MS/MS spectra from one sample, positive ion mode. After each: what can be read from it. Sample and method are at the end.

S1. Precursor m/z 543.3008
strong (>30%): 87.0442 [C4H7O2+] 89.0597 [C4H9O2+] 99.0441 [C5H7O2+] 133.0859 [C6H13O3+]
medium (5-30%): 53.0840 69.0338 [C4H5O+] 111.0443 [C6H7O2+] 155.0700 [C8H11O3+] 237.7594 340.1623 365.8247 506.1122 517.7563
ID: Likely formula C24H46O13 ([M+H]+, ion C24H47O13+). tR 2.8 min.
Possible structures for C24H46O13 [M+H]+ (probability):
OCCOCCOCCOCCOCCOC1COC2C(OCCOCCOCCOCCO)COC12 (in silico): 0.09
O=C(O)CCCCC(=O)OCCOCCOCCOCCOCCOCCOCCOCCOCCO: 0.04
other: 0.87

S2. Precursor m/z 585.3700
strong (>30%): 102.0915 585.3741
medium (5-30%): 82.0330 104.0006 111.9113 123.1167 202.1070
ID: By mass alone: 123.1167 C9H15+, 102.0915 C5H12NO+. tR 2.3 min.

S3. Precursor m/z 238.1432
strong (>30%): 220.1331 [C13H18NO2+ (H2O lost)] 238.1432 [C13H20NO3+ (precursor)]
medium (5-30%): 56.9652 62.9621 67.0548 [C5H7+ (C8H13NO3 lost)] 69.0451 95.0492 [C6H7O+ (C7H13NO2 lost)] 134.9039 163.1991 215.0098 215.0593 221.1366 233.0700
weak (<5%): 81.0696 [C6H9+ (C7H11NO3 lost)] 124.8864 192.1398
ID: Ion formula probably C13H20NO3+. tR 2.7 min.

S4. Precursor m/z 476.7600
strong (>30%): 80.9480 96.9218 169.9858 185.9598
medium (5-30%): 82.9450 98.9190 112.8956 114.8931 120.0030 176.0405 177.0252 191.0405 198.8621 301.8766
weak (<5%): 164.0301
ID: Likely inorganic or metal-containing ion. tR 0.2 min.

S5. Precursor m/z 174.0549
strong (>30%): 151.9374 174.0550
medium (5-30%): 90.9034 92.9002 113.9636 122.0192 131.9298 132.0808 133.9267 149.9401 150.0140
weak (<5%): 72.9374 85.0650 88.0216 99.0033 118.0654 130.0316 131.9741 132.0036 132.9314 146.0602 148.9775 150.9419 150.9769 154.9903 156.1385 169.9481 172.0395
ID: Ion formula probably C10H8NO2+. This spectrum alone may not be enough to confirm it. tR 2.0 min.

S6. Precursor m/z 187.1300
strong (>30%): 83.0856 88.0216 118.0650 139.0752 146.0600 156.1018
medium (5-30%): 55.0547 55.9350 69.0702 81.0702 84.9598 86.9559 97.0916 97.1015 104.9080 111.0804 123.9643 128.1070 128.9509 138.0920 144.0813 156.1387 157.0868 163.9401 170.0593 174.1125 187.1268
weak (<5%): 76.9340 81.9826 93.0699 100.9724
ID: By mass alone: 156.1018 C8H14NO2+, 128.1070 C7H14NO+, 111.0804 C7H11O+. tR 2.8 min.

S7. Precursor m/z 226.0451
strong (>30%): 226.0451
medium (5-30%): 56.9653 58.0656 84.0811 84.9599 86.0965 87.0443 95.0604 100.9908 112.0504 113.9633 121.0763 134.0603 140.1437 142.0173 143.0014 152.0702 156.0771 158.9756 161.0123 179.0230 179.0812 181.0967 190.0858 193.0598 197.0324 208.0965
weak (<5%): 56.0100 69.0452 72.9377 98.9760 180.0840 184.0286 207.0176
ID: By mass alone: 112.0504 C4H6N3O+, 95.0604 C5H7N2+, 87.0443 C4H7O2+, 69.0452 C3H5N2+. tR 0.4 min.

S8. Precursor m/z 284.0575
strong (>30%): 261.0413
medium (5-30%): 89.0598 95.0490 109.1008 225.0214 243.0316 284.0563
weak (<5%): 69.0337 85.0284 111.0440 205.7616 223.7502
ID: By mass alone: 109.1008 C8H13+, 95.0490 C6H7O+, 89.0598 C4H9O2+. tR 3.3 min.

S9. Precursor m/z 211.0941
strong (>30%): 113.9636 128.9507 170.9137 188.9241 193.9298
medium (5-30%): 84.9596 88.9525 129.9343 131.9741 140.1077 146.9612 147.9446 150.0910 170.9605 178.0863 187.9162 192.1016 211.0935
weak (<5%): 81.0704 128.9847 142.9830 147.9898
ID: Ion formula probably C9H16NaO4+. Another ion of the same compound would help confirm this. Some main peaks are unassigned, so the spectrum may be mixed. tR 0.6 min.

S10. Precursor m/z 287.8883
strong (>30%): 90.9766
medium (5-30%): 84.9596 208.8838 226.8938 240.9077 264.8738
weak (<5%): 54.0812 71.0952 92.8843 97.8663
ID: Likely inorganic or metal-containing ion. tR 0.2 min.

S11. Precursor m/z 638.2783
strong (>30%): 70.0654 [C4H8N+] 155.0818 [C7H11N2O2+]
medium (5-30%): 127.0861 [C6H11N2O+] 166.0868 [C9H12NO2+] 172.1079 [C7H14N3O2+] 224.1037 [C10H14N3O3+] 242.1141 281.1236 350.1454 368.1577 494.2240 [C22H32N5O8+ (C5H8N2O3 lost)]
weak (<5%): 60.0448 [C2H6NO+] 299.1335 [C11H23O9+]
ID: Likely formula C27H39N7O11 ([M+H]+, ion C27H40N7O11+). Likely class: Polypeptides. tR 2.2 min.

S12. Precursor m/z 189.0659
strong (>30%): 161.0708 [C9H9N2O+ (CO lost)] 189.0660 [C10H9N2O2+ (precursor)]
medium (5-30%): 88.9530 148.0387 [C8H6NO2+ (C2H3N lost)] 149.0231
weak (<5%): 56.9651 64.9551 117.0975 137.0544 143.0847 146.0595 [C9H8NO+ (HNCO lost)] 148.0878 160.0765 160.1875 164.1754 165.9811 166.9805
ID: Ion formula probably C10H9N2O2+. tR 3.1 min.

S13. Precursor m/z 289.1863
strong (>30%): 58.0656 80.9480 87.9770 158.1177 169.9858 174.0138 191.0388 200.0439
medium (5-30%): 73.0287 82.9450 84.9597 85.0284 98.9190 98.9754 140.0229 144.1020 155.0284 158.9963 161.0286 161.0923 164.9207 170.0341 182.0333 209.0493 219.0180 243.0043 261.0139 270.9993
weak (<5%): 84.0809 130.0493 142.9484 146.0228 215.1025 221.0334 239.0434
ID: By mass alone: 161.0923 C6H13N2O3+, 158.1177 C8H16NO2+, 144.1020 C7H14NO2+, 85.0284 C4H5O2+, 73.0287 C3H5O2+, 58.0656 C3H8N+. tR 0.3 min.

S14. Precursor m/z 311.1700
strong (>30%): 59.0496 [C3H7O+] 89.0597 [C4H9O2+] 117.0547 [C5H9O3+ (C8H18O5 lost)]
medium (5-30%): 70.0661 107.0314 112.0187 133.0861 [C6H13O3+ (C7H14O5 lost)] 195.0843
ID: Tentatively COC(=O)COCCOCCOCCOCCOCCO (C13H26O8, [M+H]+). Likely class: Carboxylic acids and derivatives. tR 2.5 min.
Possible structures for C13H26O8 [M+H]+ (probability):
COC(=O)COCCOCCOCCOCCOCCO: 0.61
other: 0.39

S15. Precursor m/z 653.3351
strong (>30%): 653.3355 [C28H54NaO15+ (precursor)]
medium (5-30%): 89.0597 [C4H9O2+] 133.0858 [C6H13O3+]
weak (<5%): 78.0804 107.9590 134.0895 200.7827 292.9208 371.1310 521.1800 628.7723
ID: Likely formula C28H54O15 ([M+Na]+, ion C28H54NaO15+). Another ion of the same compound would help confirm this. tR 3.0 min.

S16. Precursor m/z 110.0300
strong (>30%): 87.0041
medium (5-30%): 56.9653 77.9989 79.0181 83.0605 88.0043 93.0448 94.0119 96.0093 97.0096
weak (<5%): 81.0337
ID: No annotation. tR 0.4 min.

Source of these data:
Organism or sample type: Mus musculus
MS platform: Q Exactive
Run details: method: C18 reverse phase, positive mode, Q Exactive; strain: C57BL/6N; extract: methanol-water (4:1); material: serum; treatment: sleep deprivation
Title: ONR Primary - plasma
Accession: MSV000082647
